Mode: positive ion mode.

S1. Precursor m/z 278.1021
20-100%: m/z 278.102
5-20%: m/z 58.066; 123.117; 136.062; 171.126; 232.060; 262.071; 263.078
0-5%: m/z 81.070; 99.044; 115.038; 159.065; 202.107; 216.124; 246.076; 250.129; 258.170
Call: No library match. No confident formula. Losses from the precursor: CH4O to 246.076, C2H6O to 232.060. Small ions: 136.062 C5H6N5+, 81.070 C6H9+, 58.066 C3H8N+. Retention time: 153 s.

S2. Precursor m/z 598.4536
20-100%: m/z 57.070 [C4H9+]; 71.086 [C5H11+]; 73.029 [C3H5O2+]; 85.101 [C6H13+]; 89.060 [C4H9O2+]; 133.086 [C6H13O3+]; 255.232 [C16H31O2+]
5-20%: m/z 69.070 [C5H9+]; 83.086 [C6H11+]; 87.044 [C4H7O2+]; 99.117 [C7H15+]; 103.039 [C4H7O3+]; 177.113 [C8H17O4+]; 371.228 [C16H35O9+]
0-5%: m/z 71.937; 73.065; 82.988; 95.085; 97.101; 98.919; 113.132; 117.091 [C6H13O2+]; 125.133; 131.070; 183.998; 226.262; 447.343
Call: [M+NH4]+ of C30H60O10; a weak lead is CCCCCCCCCCCCCC(=O)OCCOCCOCCOCCOCCOCCOCCOCCO or something close to it. Class: Fatty Acyls. This scan alone may not settle the call. Confidence 0.65. Retention time: 368 s.
Chance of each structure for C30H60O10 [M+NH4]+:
0.65 CCCCCCCCCCCCCC(=O)OCCOCCOCCOCCOCCOCCOCCOCCO
0.35 other

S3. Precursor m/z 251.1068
20-100%: m/z 91.054 [C7H7+]; 107.049 [C7H7O+]; 251.107 [precursor]
5-20%: m/z 67.055 [C5H7+]; 81.070 [C6H9+]; 93.070 [C7H9+]; 95.086; 99.081; 105.070 [C8H9+]; 107.086; 109.065 [C7H9O+]; 109.101; 115.054 [C9H7+]; 117.070 [C9H9+]; 119.049 [C8H7O+]; 121.101; 123.080; 131.049 [C9H7O+]; 133.065 [C9H9O+]; 133.101; 147.117; 149.133; 165.128; 233.153
0-5%: m/z 69.070 [C5H9+]; 111.080; 119.085 [C9H11+]; 191.143
Call: The ion is C17H15O2+. This scan alone may not settle the call. Confidence 0.94. Retention time: 224 s.

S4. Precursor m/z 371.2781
20-100%: m/z 371.278 [precursor]
5-20%: m/z 67.055 [C5H7+]; 81.070 [C6H9+]; 85.101 [C6H13+]; 89.060; 93.070 [C7H9+]; 95.086 [C7H11+]; 99.080 [C6H11O+]; 105.070 [C8H9+]; 109.102 [C8H13+]; 113.096 [C7H13O+]; 119.086 [C9H11+]; 121.101 [C9H13+]; 123.117 [C9H15+]; 133.101 [C10H13+]; 147.117 [C11H15+]; 159.117 [C12H15+]; 279.232 [C18H31O2+]
0-5%: m/z 55.055 [C4H7+]; 69.070 [C5H9+]; 71.086 [C5H11+]; 83.086 [C6H11+]; 97.101 [C7H13+]; 107.086 [C8H11+]; 135.117 [C10H15+]; 149.134 [C11H17+]; 161.134; 173.133 [C13H17+]
Call: Ion C21H39O5+, likely [M+H]+ of C21H38O5; structure open. Confidence 0.70. Retention time: 266 s.

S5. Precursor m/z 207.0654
20-100%: m/z 71.049 [C4H7O+]; 123.044 [C7H7O2+]; 137.046; 143.049 [C10H7O+]; 147.044 [C9H7O2+]; 161.060 [C10H9O2+]; 179.070 [C10H11O3+]; 189.054 [C11H9O3+]; 207.065 [precursor]
5-20%: m/z 55.018 [C3H3O+]; 95.049 [C6H7O+]; 105.070 [C8H9+]; 115.054 [C9H7+]; 117.070 [C9H9+]; 119.086 [C9H11+]; 133.065 [C9H9O+]; 135.831; 137.056; 147.081; 151.075 [C9H11O2+]; 163.039 [C9H7O3+]; 165.055 [C9H9O3+]; 165.091; 177.056 [C10H9O3+]
Call: Ion C11H11O4+, likely [M+H]+ of C11H10O4; structure open. Confidence 0.77. Retention time: 35 s.

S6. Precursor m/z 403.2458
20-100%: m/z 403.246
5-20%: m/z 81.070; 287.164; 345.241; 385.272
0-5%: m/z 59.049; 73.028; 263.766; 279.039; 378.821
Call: Ion formula probably C22H36NaO5+. This ion alone may not settle the call. Retention time: 305 s.

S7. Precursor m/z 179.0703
20-100%: m/z 119.049 [C8H7O+]; 147.044 [C9H7O2+]; 179.070 [precursor]
5-20%: m/z 91.055 [C7H7+]; 95.049 [C6H7O+]; 98.984; 105.070 [C8H9+]; 107.049 [C7H7O+]; 109.065 [C7H9O+]; 119.086; 121.065 [C8H9O+]; 123.044 [C7H7O2+]; 133.065 [C9H9O+]; 133.101; 137.059 [C8H9O2+]; 137.096; 151.040 [C8H7O3+]; 151.076 [C9H11O2+]; 161.097
0-5%: m/z 56.965; 65.971; 71.050; 95.086 [C7H11+]; 133.086; 135.080 [C9H11O+]; 152.945; 161.080
Call: [M+H]+ of C10H10O3; a weak lead is Methyl 4-hydroxycinnamate, COC(=O)C=Cc1ccc(O)cc1 or something close to it. Confidence 0.53. Retention time: 92 s.
Chance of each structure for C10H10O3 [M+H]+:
0.39 Methyl 4-hydroxycinnamate, COC(=O)C=Cc1ccc(O)cc1
0.07 Coniferyl aldehyde, COc1cc(C=CC=O)ccc1O
0.54 other

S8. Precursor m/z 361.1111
20-100%: m/z 329.085 [C12H18NaO9+]; 361.112 [precursor]
5-20%: m/z 163.028; 199.005; 205.039; 269.063 [C10H14NaO7+]
0-5%: m/z 58.085; 85.029 [C4H5O2+]; 97.029 [C5H5O2+]; 106.107; 106.115; 116.085; 158.998; 173.967; 180.994; 182.034; 191.039; 243.993; 254.023; 281.076; 301.095
Call: Ion C13H22NaO10+, likely [M+Na]+ of C13H22O10; structure open. This scan alone may not settle the call. Confidence 0.89. Retention time: 21 s.

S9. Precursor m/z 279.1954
20-100%: m/z 59.050 [C3H7O+]; 67.055 [C5H7+]; 81.070 [C6H9+]; 93.070 [C7H9+]; 95.086 [C7H11+]; 105.034 [C7H5O+]; 105.070 [C8H9+]; 107.086 [C8H11+]; 109.065 [C7H9O+]; 109.101 [C8H13+]; 119.086 [C9H11+]; 121.101 [C9H13+]; 123.117 [C9H15+]; 133.101 [C10H13+]; 135.117 [C10H15+]; 149.132 [C11H17+]; 197.012; 197.083; 258.102; 261.185 [C17H25O2+]; 279.195 [precursor]
5-20%: m/z 69.070 [C5H9+]; 125.060 [C7H9O2+]; 147.117 [C11H15+]; 159.117 [C12H15+]; 193.123 [C12H17O2+]; 201.164 [C15H21+]; 243.174 [C17H23O+]
Call: Ion C17H27O3+, likely [M+H]+ of C17H26O3; structure open. Confidence 0.84. Retention time: 228 s.

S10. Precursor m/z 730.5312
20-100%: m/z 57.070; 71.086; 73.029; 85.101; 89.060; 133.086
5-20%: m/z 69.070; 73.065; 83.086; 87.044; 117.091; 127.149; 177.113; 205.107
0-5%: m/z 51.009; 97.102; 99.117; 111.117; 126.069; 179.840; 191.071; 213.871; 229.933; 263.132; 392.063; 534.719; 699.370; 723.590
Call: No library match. Ranked ion formulas (unconfirmed): C36H76NO13+ (93% of fragment height). Small ions: 133.086 C6H13O3+, 127.149 C9H19+, 117.091 C6H13O2+, 89.060 C4H9O2+, 87.044 C4H7O2+, 85.101 C6H13+, 83.086 C6H11+, 73.065 C4H9O+, 73.029 C3H5O2+, 71.086 C5H11+, 69.070 C5H9+, 57.070 C4H9+. Retention time: 366 s.

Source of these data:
Organism: Homo sapiens
Instrument: Q Exactive
Study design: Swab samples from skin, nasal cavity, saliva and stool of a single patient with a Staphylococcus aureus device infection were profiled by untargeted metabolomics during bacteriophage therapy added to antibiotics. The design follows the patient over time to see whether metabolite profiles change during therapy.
This injection: treatment: bacteriophage therapy with antibiotics; clinical group: Staphylococcus aureus device infection; material: skin swab; method: C18 reverse phase, positive ESI, Q Exactive; extract: ethanol-water (1:1); time: day 11
Project: Bacteriophage
Keywords: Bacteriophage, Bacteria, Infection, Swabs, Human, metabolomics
